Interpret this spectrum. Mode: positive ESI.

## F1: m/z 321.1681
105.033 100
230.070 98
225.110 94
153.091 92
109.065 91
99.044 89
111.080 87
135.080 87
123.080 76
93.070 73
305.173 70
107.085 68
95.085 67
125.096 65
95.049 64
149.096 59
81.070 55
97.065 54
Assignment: Best ion formula, uncertain: C16H26NaO5+. This ion alone may not settle the call. RT = 143 s.
Peaks:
- m/z 225.110 C10H18NaO4+ loss of C6H8O
- m/z 153.091 C9H13O2+
- m/z 149.096 C10H13O+
- m/z 111.080 C7H11O+
- m/z 109.065 C7H9O+
- m/z 107.085 C8H11+
- m/z 105.033 C7H5O+
- m/z 99.044 C5H7O2+
- m/z 97.065 C6H9O+
- m/z 95.085 C7H11+
- m/z 95.049 C6H7O+
- m/z 93.070 C7H9+
- m/z 81.070 C6H9+

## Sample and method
Organism: Homo sapiens
MS platform: Q Exactive
Study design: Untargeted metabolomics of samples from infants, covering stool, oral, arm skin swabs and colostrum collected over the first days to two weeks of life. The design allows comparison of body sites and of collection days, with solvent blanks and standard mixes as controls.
This injection: time: day 3; material: oral cavity swab; method: C18 reverse phase, positive ESI, Q Exactive; extract: ethanol-water (9:1)
Tags: SEED, untargeted metabolomics, fecal
Repository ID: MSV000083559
